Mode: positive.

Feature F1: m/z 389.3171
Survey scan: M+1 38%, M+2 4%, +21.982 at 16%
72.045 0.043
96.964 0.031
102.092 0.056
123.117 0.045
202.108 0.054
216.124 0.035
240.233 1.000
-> Formula candidates: C24H41N2O2+ 0.95. If right, neutral C24H40N2O2, [M+H]+. Assuming C24H41N2O2+: assigned ions: 240.233 C15H30NO+, 123.117 C9H15+, 102.092 C5H12NO+, 72.045 C3H6NO+. Observed at 278 s. Energy setting: 27.5.

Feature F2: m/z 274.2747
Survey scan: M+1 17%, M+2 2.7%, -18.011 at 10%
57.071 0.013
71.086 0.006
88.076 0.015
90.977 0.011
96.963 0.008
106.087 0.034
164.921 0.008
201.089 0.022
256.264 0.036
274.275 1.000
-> Tentatively Lauryldiethanolamine, CCCCCCCCCCCCN(CCO)CCO or a related isomer (C16H35NO2, [M+H]+). Observed at 164 s. Energy setting: 27.5.
Peak formulas, by exact mass: 274.275 = precursor | 256.264 = C16H34NO+ | 106.087 = C4H12NO2+ | 88.076 = C4H10NO+ | 71.086 = C5H11+ | 57.071 = C4H9+
Ranked candidates: Lauryldiethanolamine, CCCCCCCCCCCCN(CCO)CCO as [M+H]+ (0.56) | Palmitic acid, CCCCCCCCCCCCCCCC(=O)O as [M+NH4]+ (0.11) | not listed (0.33)

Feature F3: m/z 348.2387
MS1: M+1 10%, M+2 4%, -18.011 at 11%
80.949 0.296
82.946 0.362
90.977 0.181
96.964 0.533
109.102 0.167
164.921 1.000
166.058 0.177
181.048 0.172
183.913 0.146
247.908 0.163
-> Tentative composition C17H34NO6+. This spectrum alone may not be enough to confirm it. Some main peaks are unassigned, so the spectrum may be mixed. Observed at 90 s. Energy setting: 27.5.

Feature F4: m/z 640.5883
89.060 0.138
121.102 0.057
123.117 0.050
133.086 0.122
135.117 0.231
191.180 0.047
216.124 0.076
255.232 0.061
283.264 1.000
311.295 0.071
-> Tentative composition C39H78NO5+. The spectrum may be mixed. Observed at 568 s. Energy setting: 27.5.
Peak formulas, by exact mass: 311.295 = C20H39O2+ | 283.264 = C18H35O2+ | 255.232 = C16H31O2+ | 216.124 = C10H18NO4+ | 191.180 = C14H23+ | 135.117 = C10H15+ | 123.117 = C9H15+ | 121.102 = C9H13+

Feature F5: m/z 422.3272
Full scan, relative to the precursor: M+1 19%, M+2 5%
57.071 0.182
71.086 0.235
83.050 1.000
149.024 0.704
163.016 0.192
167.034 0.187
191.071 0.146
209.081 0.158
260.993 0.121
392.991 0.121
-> Ion C25H44NO4+, likely [M+NH4]+ of C25H40O4; structure open. Observed at 312 s. Energy setting: 27.5.
Peak formulas, by exact mass: 209.081 = C11H13O4+ | 191.071 = C11H11O3+ | 167.034 = C8H7O4+ | 149.024 = C8H5O3+ | 83.050 = C5H7O+ | 71.086 = C5H11+ | 57.071 = C4H9+
Ranked candidates for C25H40O4 [M+NH4]+: 1-O-propyl 4-O-tetradecyl benzene-1,4-dicarboxylate, CCCCCCCCCCCCCCOC(=O)c1ccc(C(=O)OCCC)cc1 (0.18) | not listed (0.82)

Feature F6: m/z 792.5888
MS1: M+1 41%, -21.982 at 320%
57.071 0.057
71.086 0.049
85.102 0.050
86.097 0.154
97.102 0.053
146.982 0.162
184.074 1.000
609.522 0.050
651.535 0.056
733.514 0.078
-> Likely the lipid PC O-38:6 (C46H82NO7P, [M+H]+). Observed at 677 s. Energy setting: 27.5.
Peak formulas, by exact mass: 609.522 = C34H74O6P+ | 184.074 = C5H15NO4P+ | 97.102 = C7H13+ | 86.097 = C5H12N+ | 85.102 = C6H13+ | 71.086 = C5H11+ | 57.071 = C4H9+

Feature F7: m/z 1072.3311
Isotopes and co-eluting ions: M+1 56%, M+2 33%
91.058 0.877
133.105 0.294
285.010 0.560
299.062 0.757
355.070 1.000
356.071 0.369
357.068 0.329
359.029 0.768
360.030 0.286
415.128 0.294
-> Reads as siloxane background ion. Observed at 890 s. Energy setting: 27.5.

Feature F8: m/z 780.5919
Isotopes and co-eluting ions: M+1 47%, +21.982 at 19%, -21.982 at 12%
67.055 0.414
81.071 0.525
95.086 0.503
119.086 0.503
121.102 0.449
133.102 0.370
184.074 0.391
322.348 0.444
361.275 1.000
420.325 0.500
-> Composition C45H83NO7P+; not identified further. This scan alone may not settle the call. Observed at 820 s. Energy setting: 27.5.
Peak formulas, by exact mass: 420.325 = C22H47NO4P+ | 361.275 = C23H37O3+ | 322.348 = C22H44N+ | 184.074 = C5H15NO4P+ | 133.102 = C10H13+ | 121.102 = C9H13+ | 119.086 = C9H11+ | 95.086 = C7H11+ | 81.071 = C6H9+ | 67.055 = C5H7+

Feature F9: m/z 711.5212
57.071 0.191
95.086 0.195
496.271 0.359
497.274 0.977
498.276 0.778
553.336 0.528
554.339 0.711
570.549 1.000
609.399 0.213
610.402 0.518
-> Low-mass fragments fit 95.086 C7H11+. The spectrum may be mixed. Observed at 646 s. Energy setting: 27.5.

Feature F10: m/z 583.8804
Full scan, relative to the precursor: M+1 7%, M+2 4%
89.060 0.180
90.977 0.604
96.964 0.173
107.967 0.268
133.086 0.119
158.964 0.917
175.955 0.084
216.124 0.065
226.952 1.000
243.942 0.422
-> Reads as inorganic or metal-containing ion. Observed at 1227 s. Energy setting: 27.5.

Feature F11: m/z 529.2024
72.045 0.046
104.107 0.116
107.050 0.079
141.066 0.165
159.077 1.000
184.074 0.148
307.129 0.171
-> Low-mass fragments fit 159.077 C6H11N2O3+, 141.066 C6H9N2O2+, 107.050 C7H7O+, 104.107 C5H14NO+. Formula candidates: C23H33N2O12+ 0.18. The spectrum may be mixed. Observed at 209 s. Energy setting: 27.5.

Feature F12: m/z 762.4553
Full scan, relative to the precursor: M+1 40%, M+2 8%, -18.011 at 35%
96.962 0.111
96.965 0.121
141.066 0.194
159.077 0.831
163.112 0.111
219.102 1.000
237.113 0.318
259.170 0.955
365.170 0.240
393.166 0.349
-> Low-mass fragments fit 163.112 C11H15O+, 159.077 C6H11N2O3+, 141.066 C6H9N2O2+. Observed at 146 s. Energy setting: 27.5.

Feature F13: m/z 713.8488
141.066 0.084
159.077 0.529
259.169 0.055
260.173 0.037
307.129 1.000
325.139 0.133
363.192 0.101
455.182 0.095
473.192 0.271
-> Low-mass fragments fit 159.077 C6H11N2O3+, 141.066 C6H9N2O2+. The spectrum may be mixed. Observed at 210 s. Energy setting: 27.5.

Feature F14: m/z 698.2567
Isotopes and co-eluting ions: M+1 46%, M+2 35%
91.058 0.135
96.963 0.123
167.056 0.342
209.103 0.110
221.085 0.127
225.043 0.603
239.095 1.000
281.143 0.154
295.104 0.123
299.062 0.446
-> Reads as siloxane background ion. Observed at 1666 s. Energy setting: 27.5.

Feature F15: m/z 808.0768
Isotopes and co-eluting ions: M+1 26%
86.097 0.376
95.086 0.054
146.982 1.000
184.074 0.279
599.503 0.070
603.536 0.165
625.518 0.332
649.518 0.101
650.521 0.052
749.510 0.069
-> Low-mass fragments fit 95.086 C7H11+, 86.097 C5H12N+. Observed at 675 s. Energy setting: 27.5.

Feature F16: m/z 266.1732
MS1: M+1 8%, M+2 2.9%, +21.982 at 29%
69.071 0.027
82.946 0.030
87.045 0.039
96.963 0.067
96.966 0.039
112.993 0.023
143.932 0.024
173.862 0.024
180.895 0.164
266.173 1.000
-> Low-mass fragments fit 87.045 C4H7O2+, 69.071 C5H9+. Observed at 344 s. Energy setting: 27.5.

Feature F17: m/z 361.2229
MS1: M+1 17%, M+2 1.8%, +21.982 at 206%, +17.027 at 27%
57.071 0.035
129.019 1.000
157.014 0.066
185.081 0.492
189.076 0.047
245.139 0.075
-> [M+H]+ of C18H32O7, probably Tributyl citrate, CCCCOC(=O)CC(O)(CC(=O)OCCCC)C(=O)OCCCC. Observed at 1362 s. Energy setting: 27.5.
Peak formulas, by exact mass: 245.139 = C12H21O5+ from *C(O)(CC(=O)OCCCC)C(=O)OCCCC | 189.076 = C8H13O5+ | 185.081 = C9H13O4+ | 157.014 = C6H5O5+ | 129.019 = C5H5O4+
Ranked candidates for C18H32O7 [M+H]+: Tributyl citrate, CCCCOC(=O)CC(O)(CC(=O)OCCCC)C(=O)OCCCC (0.83) | tris(2-methylpropyl) 2-hydroxypropane-1,2,3-tricarboxylate, CC(C)COC(=O)CC(O)(CC(=O)OCC(C)C)C(=O)OCC(C)C (0.05) | not listed (0.12)

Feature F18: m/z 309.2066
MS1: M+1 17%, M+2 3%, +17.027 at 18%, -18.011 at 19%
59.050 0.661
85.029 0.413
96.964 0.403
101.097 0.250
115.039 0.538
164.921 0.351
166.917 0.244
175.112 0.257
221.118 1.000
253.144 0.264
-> Ion C18H29O4+, likely [M+H]+ of C18H28O4; structure open. Observed at 90 s. Energy setting: 27.5.
Peak formulas, by exact mass: 253.144 = C14H21O4+ | 221.118 = C13H17O3+ | 175.112 = C12H15O+ | 115.039 = C5H7O3+ | 101.097 = C6H13O+ | 85.029 = C4H5O2+ | 59.050 = C3H7O+

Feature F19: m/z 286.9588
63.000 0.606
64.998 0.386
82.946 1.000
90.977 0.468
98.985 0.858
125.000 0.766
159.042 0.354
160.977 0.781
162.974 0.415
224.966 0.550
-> Tentative composition C6H13Cl3O4P+. The selected precursor is its M+2 isotope peak. Observed at 1711 s. Energy setting: 27.5.

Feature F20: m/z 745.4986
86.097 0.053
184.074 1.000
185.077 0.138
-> Low-mass fragments fit 86.097 C5H12N+. Formula candidates: C40H70N2NaO9+ 0.24. The spectrum may be mixed. Observed at 665 s. Energy setting: 27.5.

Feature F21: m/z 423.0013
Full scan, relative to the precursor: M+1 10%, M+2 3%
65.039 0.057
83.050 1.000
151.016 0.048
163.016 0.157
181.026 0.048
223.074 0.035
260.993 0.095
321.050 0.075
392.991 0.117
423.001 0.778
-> Neutral losses: CH2O to 392.991. Low-mass fragments fit 83.050 C5H7O+. Observed at 314 s. Energy setting: 27.5.

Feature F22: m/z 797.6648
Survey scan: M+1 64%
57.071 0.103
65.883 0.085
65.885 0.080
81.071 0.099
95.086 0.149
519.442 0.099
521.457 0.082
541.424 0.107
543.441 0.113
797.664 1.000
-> Tentative composition C49H90NaO6+. Observed at 1129 s. Energy setting: 27.5.
Peak formulas, by exact mass: 797.664 = precursor | 541.424 = C33H58NaO4+ | 519.442 = C33H59O4+ | 95.086 = C7H11+ | 81.071 = C6H9+ | 57.071 = C4H9+

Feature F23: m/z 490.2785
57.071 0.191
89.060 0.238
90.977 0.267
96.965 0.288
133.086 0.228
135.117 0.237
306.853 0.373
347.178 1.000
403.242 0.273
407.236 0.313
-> Tentative composition C22H45KNO8+. This ion alone may not settle the call. Some main peaks are unassigned, so the spectrum may be mixed. Observed at 355 s. Energy setting: 27.5.

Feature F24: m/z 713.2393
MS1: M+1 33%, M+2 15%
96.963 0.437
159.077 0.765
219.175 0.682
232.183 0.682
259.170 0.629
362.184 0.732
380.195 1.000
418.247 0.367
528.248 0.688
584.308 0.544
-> Low-mass fragments fit 159.077 C6H11N2O3+. Observed at 315 s. Energy setting: 27.5.

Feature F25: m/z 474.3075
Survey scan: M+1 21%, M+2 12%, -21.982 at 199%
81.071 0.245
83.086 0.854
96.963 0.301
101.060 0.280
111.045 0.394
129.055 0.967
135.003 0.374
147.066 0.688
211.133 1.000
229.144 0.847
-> Tentative composition C24H44NO8+. Observed at 1541 s. Energy setting: 27.5.
Peak formulas, by exact mass: 229.144 = C12H21O4+ | 211.133 = C12H19O3+ | 147.066 = C6H11O4+ | 129.055 = C6H9O3+ | 111.045 = C6H7O2+ | 101.060 = C5H9O2+ | 83.086 = C6H11+ | 81.071 = C6H9+

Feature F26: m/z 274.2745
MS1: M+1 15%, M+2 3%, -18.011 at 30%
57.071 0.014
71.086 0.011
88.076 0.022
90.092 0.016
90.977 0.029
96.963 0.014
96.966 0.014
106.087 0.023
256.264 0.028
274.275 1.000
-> Composition C16H36NO2+; not identified further. Observed at 240 s. Energy setting: 27.5.

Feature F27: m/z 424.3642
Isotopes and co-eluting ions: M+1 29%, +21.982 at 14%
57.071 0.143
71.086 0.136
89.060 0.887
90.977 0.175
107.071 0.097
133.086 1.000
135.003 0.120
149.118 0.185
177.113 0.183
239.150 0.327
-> [M+NH4]+ of C22H46O6; probably Laureth-5, CCCCCCCCCCCCOCCOCCOCCOCCOCCO or a near isomer. Observed at 1756 s. Energy setting: 27.5.
Peak formulas, by exact mass: 239.150 = C10H23O6+ | 149.118 = C7H17O3+ | 107.071 = C4H11O3+ | 71.086 = C5H11+ | 57.071 = C4H9+
Ranked candidates for C22H46O6 [M+NH4]+: Laureth-5, CCCCCCCCCCCCOCCOCCOCCOCCOCCO (0.28) | CCCCCCCCCCC(C)OCCOCCOCCOCCOCCO (0.11) | not listed (0.61)

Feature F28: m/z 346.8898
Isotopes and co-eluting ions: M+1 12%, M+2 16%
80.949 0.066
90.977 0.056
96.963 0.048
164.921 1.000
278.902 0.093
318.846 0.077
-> Reads as inorganic or metal-containing ion. Observed at 1984 s. Energy setting: 27.5.

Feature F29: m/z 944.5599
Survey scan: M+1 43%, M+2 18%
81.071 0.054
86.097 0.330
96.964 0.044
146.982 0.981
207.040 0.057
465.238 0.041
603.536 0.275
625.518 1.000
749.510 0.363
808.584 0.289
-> Low-mass fragments fit 86.097 C5H12N+, 81.071 C6H9+. Observed at 697 s. Energy setting: 27.5.

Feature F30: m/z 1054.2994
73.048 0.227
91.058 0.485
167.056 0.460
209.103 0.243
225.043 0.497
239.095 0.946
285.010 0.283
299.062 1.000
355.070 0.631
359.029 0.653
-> Reads as siloxane background ion. Observed at 1051 s. Energy setting: 27.5.

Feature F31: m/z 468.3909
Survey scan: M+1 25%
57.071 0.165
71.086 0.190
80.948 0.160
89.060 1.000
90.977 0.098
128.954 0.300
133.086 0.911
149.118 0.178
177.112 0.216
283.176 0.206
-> Ion C24H54NO7+, likely [M+NH4]+ of C24H50O7; structure open. Likely class: Organooxygen compounds. Observed at 966 s. Energy setting: 27.5.
Peak formulas, by exact mass: 283.176 = C12H27O7+ | 149.118 = C7H17O3+ | 71.086 = C5H11+ | 57.071 = C4H9+
Ranked candidates for C24H50O7 [M+NH4]+: Hexaethylene glycol monododecyl ether, CCCCCCCCCCCCOCCOCCOCCOCCOCCOCCO (0.36) | not listed (0.64)

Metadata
Organism: Homo sapiens
MS platform: Thermo Q Exactive Orbitrap
Study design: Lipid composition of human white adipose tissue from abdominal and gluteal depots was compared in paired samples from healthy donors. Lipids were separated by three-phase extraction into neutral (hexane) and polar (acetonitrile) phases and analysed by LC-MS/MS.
Clinical group: healthy
Material: adipose tissue
Extract: acetonitrile phase (polar lipids)
This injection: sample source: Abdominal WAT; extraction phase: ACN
Study: Lipidomic analysis of human abdominal and gluteal white adipose tissue depots
